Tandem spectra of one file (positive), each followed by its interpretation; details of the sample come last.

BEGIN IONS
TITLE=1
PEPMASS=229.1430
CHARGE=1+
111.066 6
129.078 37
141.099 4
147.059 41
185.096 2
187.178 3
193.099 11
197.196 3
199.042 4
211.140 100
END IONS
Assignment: Best ion formula, uncertain: C12H21O4+. This scan alone may not settle the call. Much of the strong signal is not assigned to this ion. RT 8.7 min.

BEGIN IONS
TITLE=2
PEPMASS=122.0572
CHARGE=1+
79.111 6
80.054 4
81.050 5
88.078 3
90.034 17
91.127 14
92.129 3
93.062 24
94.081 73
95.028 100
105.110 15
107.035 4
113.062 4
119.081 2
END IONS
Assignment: Best ion formula, uncertain: C5H9NNaO+. Another ion of the same compound would help confirm this. Much of the strong signal is not assigned to this ion. RT 8.7 min.

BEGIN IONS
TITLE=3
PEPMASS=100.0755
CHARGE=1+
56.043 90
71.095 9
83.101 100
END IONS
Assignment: Best ion formula, uncertain: C5H10NO+. Much of the strong signal is not assigned to this ion. RT 8.7 min.

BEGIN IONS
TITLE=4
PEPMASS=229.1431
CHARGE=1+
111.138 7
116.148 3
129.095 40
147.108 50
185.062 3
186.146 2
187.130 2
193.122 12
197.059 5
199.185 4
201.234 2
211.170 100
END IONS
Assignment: Best ion formula, uncertain: C12H21O4+. This scan alone may not settle the call. Much of the strong signal is not assigned to this ion. RT 8.7 min.

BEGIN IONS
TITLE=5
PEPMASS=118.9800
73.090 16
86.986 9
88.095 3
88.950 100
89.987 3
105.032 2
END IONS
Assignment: Likely inorganic or metal-containing ion. This scan alone may not settle the call. RT 8.7 min.

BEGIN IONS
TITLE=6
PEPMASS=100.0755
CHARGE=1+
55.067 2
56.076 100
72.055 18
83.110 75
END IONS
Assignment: Best ion formula, uncertain: C5H10NO+. Much of the strong signal is not assigned to this ion. RT 8.7 min.

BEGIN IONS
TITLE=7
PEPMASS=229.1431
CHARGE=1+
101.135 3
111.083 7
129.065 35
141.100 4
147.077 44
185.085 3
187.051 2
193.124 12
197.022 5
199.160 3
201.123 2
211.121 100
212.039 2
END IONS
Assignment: Best ion formula, uncertain: C12H21O4+. This scan alone may not settle the call. Much of the strong signal is not assigned to this ion. RT 8.7 min.

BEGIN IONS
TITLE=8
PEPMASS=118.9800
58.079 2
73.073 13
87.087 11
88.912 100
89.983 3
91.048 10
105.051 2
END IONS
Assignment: Likely inorganic or metal-containing ion. This scan alone may not settle the call. RT 8.7 min.

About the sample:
Organism or sample type: Homo sapiens
MS platform: LTQ Orbitrap Velos (Thermo Scientific)
Study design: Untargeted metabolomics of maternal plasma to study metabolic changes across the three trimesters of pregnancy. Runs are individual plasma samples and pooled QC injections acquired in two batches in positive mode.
Material: maternal plasma
Title: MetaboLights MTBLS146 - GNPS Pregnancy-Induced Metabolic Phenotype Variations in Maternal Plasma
